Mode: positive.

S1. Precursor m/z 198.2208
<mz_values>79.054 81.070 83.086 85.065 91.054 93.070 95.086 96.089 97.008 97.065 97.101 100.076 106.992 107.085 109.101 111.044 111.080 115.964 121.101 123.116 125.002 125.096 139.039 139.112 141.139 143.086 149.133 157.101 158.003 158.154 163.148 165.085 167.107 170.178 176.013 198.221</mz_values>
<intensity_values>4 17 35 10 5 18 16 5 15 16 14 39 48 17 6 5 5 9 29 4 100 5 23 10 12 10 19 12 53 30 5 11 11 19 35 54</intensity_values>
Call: By mass alone: 97.101 C7H13+, 83.086 C6H11+. No formula scored well. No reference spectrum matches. Retention time: 9.2 min.

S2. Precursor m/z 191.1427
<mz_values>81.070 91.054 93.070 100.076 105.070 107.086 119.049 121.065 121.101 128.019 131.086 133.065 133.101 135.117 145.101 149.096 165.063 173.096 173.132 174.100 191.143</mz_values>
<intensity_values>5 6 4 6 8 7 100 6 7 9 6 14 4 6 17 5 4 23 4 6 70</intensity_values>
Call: By mass alone: 145.101 C11H13+, 135.117 C10H15+, 131.086 C10H11+, 121.101 C9H13+, 107.086 C8H11+, 105.070 C8H9+, 91.054 C7H7+, 81.070 C6H9+. No formula scored well. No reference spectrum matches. Retention time: 9.3 min.

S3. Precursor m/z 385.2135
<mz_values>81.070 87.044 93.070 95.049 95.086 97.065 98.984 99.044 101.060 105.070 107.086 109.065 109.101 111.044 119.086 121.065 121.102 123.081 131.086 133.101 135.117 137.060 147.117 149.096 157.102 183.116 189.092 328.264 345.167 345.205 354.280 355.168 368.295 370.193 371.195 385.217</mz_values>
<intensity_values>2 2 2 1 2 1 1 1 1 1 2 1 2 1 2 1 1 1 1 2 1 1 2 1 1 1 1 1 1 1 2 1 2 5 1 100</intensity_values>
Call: By mass alone: 157.102 C12H13+, 135.117 C10H15+, 133.101 C10H13+, 131.086 C10H11+, 121.102 C9H13+, 119.086 C9H11+, 109.101 C8H13+, 107.086 C8H11+, 95.086 C7H11+, 93.070 C7H9+, 87.044 C4H7O2+, 81.070 C6H9+. No formula scored well. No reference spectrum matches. Retention time: 9.3 min.

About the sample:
Source given for the study: environmental samples
Acquired on: Q Exactive
Preparation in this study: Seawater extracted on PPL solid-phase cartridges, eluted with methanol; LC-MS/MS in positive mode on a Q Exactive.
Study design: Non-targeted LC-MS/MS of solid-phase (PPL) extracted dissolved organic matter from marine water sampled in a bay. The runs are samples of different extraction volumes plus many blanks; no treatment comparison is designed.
Material: seawater dissolved organic matter
Extract: PPL solid-phase extraction
Method: positive mode
Dataset: Marine DOM Hawaii K-Bay Survey
